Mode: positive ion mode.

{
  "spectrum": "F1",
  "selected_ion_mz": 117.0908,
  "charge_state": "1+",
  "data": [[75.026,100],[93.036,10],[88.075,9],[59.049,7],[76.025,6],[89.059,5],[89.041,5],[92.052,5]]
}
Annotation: The ion is C6H13O2+. This scan alone may not settle the call. Much of the strong signal is not assigned to this ion. Elutes at 7.6 min.

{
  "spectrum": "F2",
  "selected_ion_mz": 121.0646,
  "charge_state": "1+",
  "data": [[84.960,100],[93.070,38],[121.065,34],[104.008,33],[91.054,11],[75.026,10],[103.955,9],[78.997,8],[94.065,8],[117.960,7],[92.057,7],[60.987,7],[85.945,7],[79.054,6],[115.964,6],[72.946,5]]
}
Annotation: The ion is C8H9O+. This scan alone may not settle the call. Much of the strong signal is not assigned to this ion. Elutes at 7.3 min.

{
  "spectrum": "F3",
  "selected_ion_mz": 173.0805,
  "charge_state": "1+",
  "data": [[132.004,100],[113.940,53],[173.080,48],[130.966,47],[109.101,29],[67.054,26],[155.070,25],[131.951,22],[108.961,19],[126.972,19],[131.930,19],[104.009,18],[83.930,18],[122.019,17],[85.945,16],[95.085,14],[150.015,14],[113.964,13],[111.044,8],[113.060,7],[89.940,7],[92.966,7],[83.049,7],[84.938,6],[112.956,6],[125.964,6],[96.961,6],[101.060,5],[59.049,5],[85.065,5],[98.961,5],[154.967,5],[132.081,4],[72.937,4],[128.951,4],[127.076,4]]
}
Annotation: Tentative composition C8H13O4+. Another ion of the same compound would help confirm this. Much of the strong signal is not assigned to this ion. Elutes at 7.5 min.

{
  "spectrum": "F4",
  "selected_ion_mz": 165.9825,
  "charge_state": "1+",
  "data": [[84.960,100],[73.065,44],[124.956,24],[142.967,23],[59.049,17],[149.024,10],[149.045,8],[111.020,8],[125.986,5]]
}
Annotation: Likely inorganic or metal-containing ion. Estimated probability 0.80. Elutes at 7.3 min.

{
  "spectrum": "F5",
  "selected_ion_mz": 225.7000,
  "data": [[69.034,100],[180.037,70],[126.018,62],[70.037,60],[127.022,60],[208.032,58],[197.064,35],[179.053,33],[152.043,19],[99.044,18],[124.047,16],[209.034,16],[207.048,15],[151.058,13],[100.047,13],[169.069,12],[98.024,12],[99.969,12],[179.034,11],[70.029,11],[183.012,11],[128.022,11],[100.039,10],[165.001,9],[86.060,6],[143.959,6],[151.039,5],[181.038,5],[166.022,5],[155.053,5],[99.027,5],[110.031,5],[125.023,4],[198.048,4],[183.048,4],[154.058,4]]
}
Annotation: Not annotated. Elutes at 7.3 min.

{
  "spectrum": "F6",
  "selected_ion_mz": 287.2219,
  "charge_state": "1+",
  "data": [[246.037,100],[119.085,59,"C9H11+"],[69.070,27,"C5H9+"],[135.080,23,"C9H11O+"],[111.117,21,"C8H15+"],[107.049,19,"C7H7O+"],[167.070,8],[247.040,7],[98.984,6],[212.029,6],[95.049,6,"C6H7O+"],[63.000,5],[136.819,5],[153.054,5],[103.952,5],[243.028,5],[208.901,4],[87.115,4,"C6H15+"]]
}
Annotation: The ion is C16H31O4+. Class: Carboxylic acids and derivatives. This scan alone may not settle the call. Estimated probability 0.93. Elutes at 7.4 min.

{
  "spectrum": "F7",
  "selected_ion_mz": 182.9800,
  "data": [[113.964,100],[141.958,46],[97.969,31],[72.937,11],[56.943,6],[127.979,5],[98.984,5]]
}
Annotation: Likely inorganic or metal-containing ion. Estimated probability 0.80. Elutes at 7.6 min.

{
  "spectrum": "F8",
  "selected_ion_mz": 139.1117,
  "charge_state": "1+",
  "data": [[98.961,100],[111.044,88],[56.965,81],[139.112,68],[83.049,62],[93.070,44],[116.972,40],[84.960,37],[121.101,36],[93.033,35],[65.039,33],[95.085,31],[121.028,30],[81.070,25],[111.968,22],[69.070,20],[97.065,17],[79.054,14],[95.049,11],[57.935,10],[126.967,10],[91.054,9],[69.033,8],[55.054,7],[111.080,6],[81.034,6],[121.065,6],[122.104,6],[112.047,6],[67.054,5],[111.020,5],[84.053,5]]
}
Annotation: The ion is C9H15O+. Elutes at 7.4 min.

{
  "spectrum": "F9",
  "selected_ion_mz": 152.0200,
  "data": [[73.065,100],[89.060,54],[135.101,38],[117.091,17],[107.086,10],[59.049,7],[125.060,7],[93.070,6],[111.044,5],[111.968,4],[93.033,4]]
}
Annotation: Unassigned. Elutes at 7.4 min.

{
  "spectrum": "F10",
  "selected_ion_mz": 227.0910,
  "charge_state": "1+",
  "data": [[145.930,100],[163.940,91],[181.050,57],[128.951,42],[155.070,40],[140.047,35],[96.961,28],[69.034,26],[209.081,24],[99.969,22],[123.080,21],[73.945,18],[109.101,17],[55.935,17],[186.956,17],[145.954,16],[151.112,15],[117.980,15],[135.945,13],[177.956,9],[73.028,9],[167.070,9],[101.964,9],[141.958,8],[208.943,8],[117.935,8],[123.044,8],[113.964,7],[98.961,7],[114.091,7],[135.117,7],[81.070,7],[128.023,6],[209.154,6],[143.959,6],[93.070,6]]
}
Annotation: Likely formula C11H14O5 ([M+H]+, ion C11H15O5+). Much of the strong signal is not assigned to this ion. Elutes at 7.5 min.

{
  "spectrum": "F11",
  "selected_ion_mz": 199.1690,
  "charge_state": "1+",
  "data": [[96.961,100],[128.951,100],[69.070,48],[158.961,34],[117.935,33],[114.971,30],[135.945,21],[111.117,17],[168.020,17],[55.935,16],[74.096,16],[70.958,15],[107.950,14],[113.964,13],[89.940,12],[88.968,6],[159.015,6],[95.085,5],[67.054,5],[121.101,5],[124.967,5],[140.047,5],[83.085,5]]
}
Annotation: Tentative composition C12H23O2+. Much of the strong signal is not assigned to this ion. Elutes at 7.5 min.

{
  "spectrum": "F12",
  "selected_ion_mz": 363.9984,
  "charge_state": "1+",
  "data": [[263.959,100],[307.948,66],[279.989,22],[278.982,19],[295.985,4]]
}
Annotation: Likely inorganic or metal-containing ion. Estimated probability 0.80. Elutes at 7.5 min.

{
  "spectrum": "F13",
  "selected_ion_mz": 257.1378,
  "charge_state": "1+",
  "data": [[137.060,100,"C8H9O2+"],[133.064,64,"C9H9O+"],[165.091,31,"C10H13O2+ (loss of C3H8O3)"],[105.070,21,"C8H9+"],[163.075,10,"C10H11O2+ (loss of C3H10O3)"],[121.042,5],[89.060,5,"C4H9O2+"],[73.894,4]]
}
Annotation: [M+H]+ of C13H20O5; best candidate, uncertain: 2-[4-(3-Hydroxypropyl)-2-methoxyphenoxy]-1,3-propanediol, COc1cc(CCCO)ccc1OC(CO)CO. Class: Phenol ethers. Estimated probability 0.65. Elutes at 7.4 min.
Candidates for C13H20O5 [M+H]+, with the chance of each: 2-[4-(3-Hydroxypropyl)-2-methoxyphenoxy]-1,3-propanediol, COc1cc(CCCO)ccc1OC(CO)CO (65%) | none of these (35%)

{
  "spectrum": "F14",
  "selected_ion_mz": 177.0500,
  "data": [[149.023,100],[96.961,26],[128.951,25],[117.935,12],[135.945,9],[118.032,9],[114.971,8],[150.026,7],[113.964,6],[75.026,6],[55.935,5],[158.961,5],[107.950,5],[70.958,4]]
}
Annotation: Tentative composition C8H10NaO3+. Another ion of the same compound would help confirm this. Much of the strong signal is not assigned to this ion. Elutes at 7.5 min.

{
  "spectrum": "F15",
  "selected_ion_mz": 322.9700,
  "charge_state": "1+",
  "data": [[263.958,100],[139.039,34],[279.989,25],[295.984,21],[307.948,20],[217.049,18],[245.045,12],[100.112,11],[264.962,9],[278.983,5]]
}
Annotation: Likely inorganic or metal-containing ion. Estimated probability 0.80. Elutes at 7.4 min.

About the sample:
The study covers: Bacteria, Fungi
Instrument: Q Exactive Plus
Method: reverse phase LC-MS/MS, Q Exactive Plus
Extract: ethanol swab extract
Material: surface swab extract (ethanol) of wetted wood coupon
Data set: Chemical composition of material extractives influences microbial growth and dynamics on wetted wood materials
Tags: metabolomics, built environment, wood
Accession: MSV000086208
